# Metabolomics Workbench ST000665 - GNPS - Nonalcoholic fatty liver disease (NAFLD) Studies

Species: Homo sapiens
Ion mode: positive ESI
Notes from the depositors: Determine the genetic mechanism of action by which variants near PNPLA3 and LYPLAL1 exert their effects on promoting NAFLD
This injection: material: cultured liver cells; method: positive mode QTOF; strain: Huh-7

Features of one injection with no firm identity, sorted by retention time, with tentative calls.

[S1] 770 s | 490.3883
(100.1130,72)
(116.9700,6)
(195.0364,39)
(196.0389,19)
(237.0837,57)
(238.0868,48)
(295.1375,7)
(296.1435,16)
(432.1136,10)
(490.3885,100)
By mass alone: 100.1130 C6H14N+.

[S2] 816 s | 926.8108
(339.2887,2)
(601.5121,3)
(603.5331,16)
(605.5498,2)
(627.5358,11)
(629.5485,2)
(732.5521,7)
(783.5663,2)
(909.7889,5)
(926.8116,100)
Losses from the precursor: NH3 to 909.7889. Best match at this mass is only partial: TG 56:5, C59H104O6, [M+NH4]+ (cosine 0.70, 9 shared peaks).

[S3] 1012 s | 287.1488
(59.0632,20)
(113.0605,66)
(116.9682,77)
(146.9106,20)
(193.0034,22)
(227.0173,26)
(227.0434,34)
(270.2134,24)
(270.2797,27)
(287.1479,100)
By mass alone: 113.0605 C6H9O2+.

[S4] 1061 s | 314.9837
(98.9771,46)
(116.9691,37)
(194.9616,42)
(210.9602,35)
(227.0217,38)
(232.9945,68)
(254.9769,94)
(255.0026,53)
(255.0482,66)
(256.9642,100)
Likely inorganic or metal-containing ion. This scan alone may not settle the call. Estimated probability 0.67.

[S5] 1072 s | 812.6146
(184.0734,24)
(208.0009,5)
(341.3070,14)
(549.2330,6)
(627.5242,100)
A weak lead: PC 38:3, C46H86NO8P, [M+H]+. Estimated probability 0.61.
Peak assignments: m/z 341.3070 C21H41O3+ | m/z 208.0009 C5H7NO6P+ | m/z 184.0734 C5H15NO4P+

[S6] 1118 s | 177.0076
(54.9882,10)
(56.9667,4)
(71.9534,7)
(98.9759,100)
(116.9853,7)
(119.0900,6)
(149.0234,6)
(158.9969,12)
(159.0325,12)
Likely metal adduct ion. Estimated probability 0.59.

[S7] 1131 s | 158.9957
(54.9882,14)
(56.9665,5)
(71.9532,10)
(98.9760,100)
Likely inorganic or metal-containing ion. Estimated probability 0.80.

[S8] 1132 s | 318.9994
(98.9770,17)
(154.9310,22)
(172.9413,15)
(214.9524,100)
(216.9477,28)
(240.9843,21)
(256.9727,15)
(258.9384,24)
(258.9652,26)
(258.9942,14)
Likely inorganic or metal-containing ion. Estimated probability 0.80.
